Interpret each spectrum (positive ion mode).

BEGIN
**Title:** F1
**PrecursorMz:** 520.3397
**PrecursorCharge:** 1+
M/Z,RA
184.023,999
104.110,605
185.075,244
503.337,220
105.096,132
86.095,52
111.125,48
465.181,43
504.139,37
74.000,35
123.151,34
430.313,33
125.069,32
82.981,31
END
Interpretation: Ion formula C26H51NO7P+; adduct and structure open. RT 1414 s.

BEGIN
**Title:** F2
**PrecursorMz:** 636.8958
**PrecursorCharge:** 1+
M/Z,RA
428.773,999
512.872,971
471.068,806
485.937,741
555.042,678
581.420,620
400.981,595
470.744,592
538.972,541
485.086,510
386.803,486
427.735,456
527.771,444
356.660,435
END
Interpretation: Likely inorganic or metal-containing ion. RT 1414 s.

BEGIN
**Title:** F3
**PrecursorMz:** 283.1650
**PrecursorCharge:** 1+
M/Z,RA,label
142.014,999,C5H4NO4+
88.065,388,
54.944,123,
57.002,62,
97.126,38,
83.029,37,
68.990,32,
111.066,28,
71.072,26,
81.033,24,
85.093,22,
95.121,20,
END
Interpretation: Ion formula probably C14H23N2O4+. A better scan would help confirm this. RT 1414 s.
Candidates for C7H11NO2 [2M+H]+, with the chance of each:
1-morpholin-4-ylprop-2-en-1-one, C=CC(=O)N1CCOCC1 (0.24)
none of these (0.76)

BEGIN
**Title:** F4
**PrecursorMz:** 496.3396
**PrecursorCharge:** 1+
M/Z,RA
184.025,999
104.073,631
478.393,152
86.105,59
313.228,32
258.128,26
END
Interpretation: Ion formula C24H51NO7P+; adduct and structure open. A better scan would help confirm this. RT 1414 s.

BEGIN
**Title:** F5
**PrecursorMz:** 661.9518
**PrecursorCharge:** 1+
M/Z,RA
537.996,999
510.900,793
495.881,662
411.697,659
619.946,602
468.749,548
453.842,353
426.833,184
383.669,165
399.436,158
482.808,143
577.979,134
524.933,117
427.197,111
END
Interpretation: Likely inorganic or metal-containing ion. RT 1414 s.

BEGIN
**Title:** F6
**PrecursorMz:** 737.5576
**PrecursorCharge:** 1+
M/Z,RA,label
184.065,999,
555.512,781,C38H67O2+
597.563,699,
679.537,548,C39H77NaO5P+
313.298,322,
554.555,122,
147.085,62,
95.031,59,
678.527,35,
109.069,31,
81.034,29,
556.325,28,
679.160,28,
239.229,28,
END
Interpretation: Ion C40H79N2NaO6P+, likely [M+Na]+ of C40H79N2O6P; structure open. A better scan would help confirm this. RT 1414 s.

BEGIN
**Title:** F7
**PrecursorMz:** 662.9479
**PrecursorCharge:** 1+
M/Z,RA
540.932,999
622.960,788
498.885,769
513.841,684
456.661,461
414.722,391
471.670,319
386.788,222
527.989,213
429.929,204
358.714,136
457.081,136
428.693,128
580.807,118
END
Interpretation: Likely inorganic or metal-containing ion. RT 1415 s.

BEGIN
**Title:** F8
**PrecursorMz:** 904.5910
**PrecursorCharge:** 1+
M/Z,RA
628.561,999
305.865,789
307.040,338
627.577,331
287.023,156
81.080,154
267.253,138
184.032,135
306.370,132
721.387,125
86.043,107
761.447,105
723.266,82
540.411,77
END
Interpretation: Ion formula probably C47H87NO13P+. RT 1414 s.

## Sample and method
Species: Homo sapiens
Acquired on: Orbitrap Eclipse
Study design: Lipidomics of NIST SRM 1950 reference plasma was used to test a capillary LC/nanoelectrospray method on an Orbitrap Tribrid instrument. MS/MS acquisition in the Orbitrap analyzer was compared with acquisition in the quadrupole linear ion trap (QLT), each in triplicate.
Method: MS/MS in quadrupole linear ion trap
Material: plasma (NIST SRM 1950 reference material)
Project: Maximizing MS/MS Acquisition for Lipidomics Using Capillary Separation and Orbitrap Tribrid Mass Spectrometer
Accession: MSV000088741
